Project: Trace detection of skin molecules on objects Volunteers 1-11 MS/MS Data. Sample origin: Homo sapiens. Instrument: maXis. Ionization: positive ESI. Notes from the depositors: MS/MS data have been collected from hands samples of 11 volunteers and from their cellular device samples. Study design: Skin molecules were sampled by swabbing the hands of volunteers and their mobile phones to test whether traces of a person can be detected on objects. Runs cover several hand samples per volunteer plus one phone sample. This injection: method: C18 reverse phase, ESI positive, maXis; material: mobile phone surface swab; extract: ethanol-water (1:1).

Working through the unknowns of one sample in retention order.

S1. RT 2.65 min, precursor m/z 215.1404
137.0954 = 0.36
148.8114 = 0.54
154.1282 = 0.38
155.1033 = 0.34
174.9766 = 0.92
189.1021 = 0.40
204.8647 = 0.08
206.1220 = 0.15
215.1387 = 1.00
Best ion formula, uncertain: C10H19N2O3+. This scan alone may not settle the call. Some main peaks are unassigned, so the spectrum may be mixed.

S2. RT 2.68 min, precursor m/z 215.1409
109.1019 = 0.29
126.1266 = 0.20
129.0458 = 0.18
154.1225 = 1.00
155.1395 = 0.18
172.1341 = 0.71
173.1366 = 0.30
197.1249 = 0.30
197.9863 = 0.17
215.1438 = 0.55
Neutral losses: HNCO to 172.1341. Fragments with one fitting formula: 172.1341 C9H18NO2+, 109.1019 C8H13+.

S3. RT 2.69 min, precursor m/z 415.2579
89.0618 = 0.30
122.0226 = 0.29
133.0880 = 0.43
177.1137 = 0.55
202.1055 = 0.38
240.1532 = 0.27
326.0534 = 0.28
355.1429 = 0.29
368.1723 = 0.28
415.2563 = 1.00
Ion formula C18H39O10+; adduct and structure open. This scan alone may not settle the call. Some main peaks are unassigned, so the spectrum may be mixed.

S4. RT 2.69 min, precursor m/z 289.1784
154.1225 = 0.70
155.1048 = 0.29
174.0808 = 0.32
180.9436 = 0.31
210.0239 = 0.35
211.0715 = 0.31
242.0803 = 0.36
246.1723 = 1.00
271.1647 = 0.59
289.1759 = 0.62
Best ion formula, uncertain: C13H25N2O5+. The call may need more than this one scan. Some main peaks are unassigned, so the spectrum may be mixed.

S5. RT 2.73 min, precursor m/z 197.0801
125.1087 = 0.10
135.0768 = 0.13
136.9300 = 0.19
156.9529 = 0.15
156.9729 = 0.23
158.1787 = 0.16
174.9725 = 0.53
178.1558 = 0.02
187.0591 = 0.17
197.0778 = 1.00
Ion formula C8H14NaO4+; adduct and structure open. This ion alone may not settle the call.

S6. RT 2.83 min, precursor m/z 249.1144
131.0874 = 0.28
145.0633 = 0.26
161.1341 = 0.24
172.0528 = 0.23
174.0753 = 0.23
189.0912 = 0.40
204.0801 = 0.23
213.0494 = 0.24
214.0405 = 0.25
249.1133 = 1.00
Best ion formula, uncertain: C14H17O4+. Some main peaks are unassigned, so the spectrum may be mixed.

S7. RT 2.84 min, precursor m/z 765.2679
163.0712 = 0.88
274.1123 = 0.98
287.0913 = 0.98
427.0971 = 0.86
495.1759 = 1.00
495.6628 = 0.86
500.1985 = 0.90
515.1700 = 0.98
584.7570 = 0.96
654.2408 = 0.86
Best ion formula, uncertain: C34H46NaO18+. This scan alone may not settle the call. Confidence 0.83.
Peaks: 287.0913 = C16H15O5+; 427.0971 = C20H20NaO9+; 500.1985 = C25H33NaO9+•; 515.1700 = C21H32NaO13+; 654.2408 = C27H42O18+•

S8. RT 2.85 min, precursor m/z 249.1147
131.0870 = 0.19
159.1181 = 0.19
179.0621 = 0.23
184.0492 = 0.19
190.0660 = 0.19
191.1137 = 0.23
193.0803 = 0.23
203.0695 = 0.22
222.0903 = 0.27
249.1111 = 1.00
Best ion formula, uncertain: C14H17O4+.

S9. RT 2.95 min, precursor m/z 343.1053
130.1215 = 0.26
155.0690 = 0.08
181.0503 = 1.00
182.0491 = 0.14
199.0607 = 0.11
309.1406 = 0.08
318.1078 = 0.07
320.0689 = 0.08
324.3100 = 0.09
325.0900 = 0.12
Best ion formula, uncertain: C15H19O9+. Confidence 0.81.
Peaks: 181.0503 = C9H9O4+ loss of C6H10O5; 199.0607 = C9H11O5+ loss of C6H8O4; 325.0900 = C15H17O8+ loss of H2O

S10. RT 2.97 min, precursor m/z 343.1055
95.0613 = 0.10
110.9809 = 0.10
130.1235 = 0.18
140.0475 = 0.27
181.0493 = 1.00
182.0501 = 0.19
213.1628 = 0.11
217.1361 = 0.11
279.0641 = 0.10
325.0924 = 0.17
Best ion formula, uncertain: C15H19O9+. This scan alone may not settle the call. Confidence 0.80.
Peaks: 140.0475 = C7H8O3+•; 181.0493 = C9H9O4+ loss of C6H10O5; 325.0924 = C15H17O8+ loss of H2O

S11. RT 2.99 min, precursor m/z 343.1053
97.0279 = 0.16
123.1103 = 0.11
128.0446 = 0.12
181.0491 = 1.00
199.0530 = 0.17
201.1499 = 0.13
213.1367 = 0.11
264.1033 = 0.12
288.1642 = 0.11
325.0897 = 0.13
Best ion formula, uncertain: C15H19O9+. Confidence 0.81.
Peaks: 97.0279 = C5H5O2+; 181.0491 = C9H9O4+ loss of C6H10O5; 325.0897 = C15H17O8+ loss of H2O

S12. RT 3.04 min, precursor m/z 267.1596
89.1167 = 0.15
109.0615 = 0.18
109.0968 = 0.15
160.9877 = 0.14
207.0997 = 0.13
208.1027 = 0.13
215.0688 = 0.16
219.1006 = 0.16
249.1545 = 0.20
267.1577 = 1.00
Best ion formula, uncertain: C13H24NaO4+. This scan alone may not settle the call. Some main peaks are unassigned, so the spectrum may be mixed.

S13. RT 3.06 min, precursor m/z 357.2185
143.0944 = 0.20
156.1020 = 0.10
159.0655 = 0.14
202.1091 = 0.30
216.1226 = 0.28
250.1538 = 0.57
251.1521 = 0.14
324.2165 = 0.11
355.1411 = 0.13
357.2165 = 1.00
No confident match or formula.

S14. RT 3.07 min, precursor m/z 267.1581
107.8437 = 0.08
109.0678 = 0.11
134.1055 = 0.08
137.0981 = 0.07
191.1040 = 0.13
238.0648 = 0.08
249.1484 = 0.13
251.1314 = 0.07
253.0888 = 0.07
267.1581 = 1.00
Best ion formula, uncertain: C13H24NaO4+. This scan alone may not settle the call.

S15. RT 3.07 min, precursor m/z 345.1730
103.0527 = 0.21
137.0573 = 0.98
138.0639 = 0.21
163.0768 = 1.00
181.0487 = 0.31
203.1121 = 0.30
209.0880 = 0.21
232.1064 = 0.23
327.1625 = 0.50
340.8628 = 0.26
Ion formula C20H25O5+; adduct and structure open. Some main peaks are unassigned, so the spectrum may be mixed.

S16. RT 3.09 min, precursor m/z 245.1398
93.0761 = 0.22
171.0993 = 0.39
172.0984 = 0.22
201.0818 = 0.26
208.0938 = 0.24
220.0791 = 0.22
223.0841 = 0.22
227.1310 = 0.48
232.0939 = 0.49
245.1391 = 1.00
Best ion formula, uncertain: C12H21O5+. Some main peaks are unassigned, so the spectrum may be mixed.

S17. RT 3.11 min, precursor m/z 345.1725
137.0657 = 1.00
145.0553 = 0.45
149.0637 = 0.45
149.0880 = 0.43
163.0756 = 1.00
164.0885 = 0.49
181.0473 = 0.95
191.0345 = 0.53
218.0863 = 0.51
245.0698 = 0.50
Ion formula C20H25O5+; adduct and structure open. This scan alone may not settle the call. Some main peaks are unassigned, so the spectrum may be mixed.

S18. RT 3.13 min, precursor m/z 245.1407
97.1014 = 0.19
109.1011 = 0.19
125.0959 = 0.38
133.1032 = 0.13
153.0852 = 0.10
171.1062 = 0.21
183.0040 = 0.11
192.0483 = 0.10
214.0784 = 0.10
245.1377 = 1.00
Ion formula C12H21O5+; adduct and structure open.

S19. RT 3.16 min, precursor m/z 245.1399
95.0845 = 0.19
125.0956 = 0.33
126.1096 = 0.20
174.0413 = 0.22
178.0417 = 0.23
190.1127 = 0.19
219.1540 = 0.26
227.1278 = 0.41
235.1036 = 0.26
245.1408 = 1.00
Neutral losses: H2O to 227.1278.

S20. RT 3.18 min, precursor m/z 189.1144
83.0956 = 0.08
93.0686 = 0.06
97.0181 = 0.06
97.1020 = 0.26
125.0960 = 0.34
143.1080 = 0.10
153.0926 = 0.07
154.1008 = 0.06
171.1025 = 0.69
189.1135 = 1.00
[M+H]+ of C9H16O4; best candidate, uncertain: Azelaic acid, O=C(O)CCCCCCCC(=O)O. Class: Fatty Acyls. This scan alone may not settle the call. Confidence 0.64.
Candidates for C9H16O4 [M+H]+, with the chance of each: Azelaic acid, O=C(O)CCCCCCCC(=O)O: 64%; other: 36%
Peaks: 97.1020 = C7H13+ loss of C2H4O4; 125.0960 = C8H13O+ loss of CH2O2 + H2O; 171.1025 = C9H15O3+ loss of H2O; 189.1135 = C9H17O4+ precursor

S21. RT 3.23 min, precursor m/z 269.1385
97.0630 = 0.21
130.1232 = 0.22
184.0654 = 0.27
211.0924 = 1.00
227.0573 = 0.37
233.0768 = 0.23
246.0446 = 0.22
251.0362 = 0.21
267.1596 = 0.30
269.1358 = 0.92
Fragments with one fitting formula: 130.1232 C7H16NO+.

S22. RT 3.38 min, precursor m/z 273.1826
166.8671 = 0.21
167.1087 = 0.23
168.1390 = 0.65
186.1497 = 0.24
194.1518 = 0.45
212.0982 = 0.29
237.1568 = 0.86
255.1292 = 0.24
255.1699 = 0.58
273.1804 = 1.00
Neutral losses: H2O to 255.1699. Fragments with one fitting formula: 168.1390 C10H18NO+.

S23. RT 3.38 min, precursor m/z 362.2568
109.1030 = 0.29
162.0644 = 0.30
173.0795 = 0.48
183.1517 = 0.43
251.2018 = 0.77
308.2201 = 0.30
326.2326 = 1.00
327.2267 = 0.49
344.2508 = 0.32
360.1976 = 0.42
Best ion formula, uncertain: C18H36NO6+. The call may need more than this one scan. Some main peaks are unassigned, so the spectrum may be mixed.

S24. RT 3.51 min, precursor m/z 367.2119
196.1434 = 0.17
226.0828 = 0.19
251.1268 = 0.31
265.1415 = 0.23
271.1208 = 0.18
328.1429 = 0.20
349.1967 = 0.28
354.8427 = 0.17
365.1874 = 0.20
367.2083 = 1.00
Best ion formula, uncertain: C18H32NaO6+. The call may need more than this one scan. Some main peaks are unassigned, so the spectrum may be mixed.

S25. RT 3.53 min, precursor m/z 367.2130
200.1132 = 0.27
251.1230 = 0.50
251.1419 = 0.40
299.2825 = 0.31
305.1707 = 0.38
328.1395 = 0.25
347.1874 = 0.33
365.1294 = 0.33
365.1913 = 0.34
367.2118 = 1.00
Best ion formula, uncertain: C18H32NaO6+. The call may need more than this one scan. Some main peaks are unassigned, so the spectrum may be mixed.

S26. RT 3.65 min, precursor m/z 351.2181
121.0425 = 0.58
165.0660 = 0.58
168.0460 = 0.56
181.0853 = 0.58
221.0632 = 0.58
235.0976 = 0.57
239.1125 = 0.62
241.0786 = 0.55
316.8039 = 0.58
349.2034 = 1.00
Best ion formula, uncertain: C18H32NaO5+. The call may need more than this one scan. Some main peaks are unassigned, so the spectrum may be mixed.

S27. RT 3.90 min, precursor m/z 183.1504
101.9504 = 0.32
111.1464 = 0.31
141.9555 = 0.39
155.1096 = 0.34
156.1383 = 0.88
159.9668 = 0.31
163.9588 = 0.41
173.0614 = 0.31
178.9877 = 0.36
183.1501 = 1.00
Best ion formula, uncertain: C10H19N2O+. The call may need more than this one scan. Some main peaks are unassigned, so the spectrum may be mixed.

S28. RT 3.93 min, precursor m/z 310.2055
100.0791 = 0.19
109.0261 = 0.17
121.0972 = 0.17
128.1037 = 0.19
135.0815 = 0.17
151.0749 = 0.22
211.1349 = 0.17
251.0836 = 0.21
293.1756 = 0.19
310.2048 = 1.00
Neutral losses: NH3 to 293.1756.

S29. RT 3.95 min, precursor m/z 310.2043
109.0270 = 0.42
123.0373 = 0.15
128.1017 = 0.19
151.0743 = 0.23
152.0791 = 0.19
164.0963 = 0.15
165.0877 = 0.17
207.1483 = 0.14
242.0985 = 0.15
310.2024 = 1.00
Likely formula C17H27NO4 ([M+H]+, ion C17H28NO4+).

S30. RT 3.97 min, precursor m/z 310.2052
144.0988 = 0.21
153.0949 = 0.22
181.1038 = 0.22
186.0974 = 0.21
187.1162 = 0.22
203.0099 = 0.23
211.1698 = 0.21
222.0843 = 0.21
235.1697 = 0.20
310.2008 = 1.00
Best ion formula, uncertain: C17H28NO4+. This scan alone may not settle the call. Some main peaks are unassigned, so the spectrum may be mixed.

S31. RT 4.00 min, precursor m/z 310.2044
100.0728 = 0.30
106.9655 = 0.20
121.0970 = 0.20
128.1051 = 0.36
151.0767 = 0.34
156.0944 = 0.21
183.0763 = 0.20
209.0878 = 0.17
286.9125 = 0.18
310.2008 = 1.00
Best ion formula, uncertain: C17H28NO4+. This scan alone may not settle the call. Some main peaks are unassigned, so the spectrum may be mixed.

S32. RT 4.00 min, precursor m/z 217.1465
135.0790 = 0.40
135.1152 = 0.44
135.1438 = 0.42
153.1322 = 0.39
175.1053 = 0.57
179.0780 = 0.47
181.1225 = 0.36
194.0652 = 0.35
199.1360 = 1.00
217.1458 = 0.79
Neutral losses: 2 H2O to 181.1225.

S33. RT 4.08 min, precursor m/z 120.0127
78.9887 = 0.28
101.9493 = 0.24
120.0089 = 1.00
Reads as inorganic or metal-containing ion. This scan alone may not settle the call. Confidence 0.64.

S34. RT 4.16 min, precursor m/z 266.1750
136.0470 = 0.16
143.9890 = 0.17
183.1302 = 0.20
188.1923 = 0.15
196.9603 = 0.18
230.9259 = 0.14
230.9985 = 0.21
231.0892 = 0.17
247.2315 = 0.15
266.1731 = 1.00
Ion formula C13H25NNaO3+; adduct and structure open. This ion alone may not settle the call. Some main peaks are unassigned, so the spectrum may be mixed.
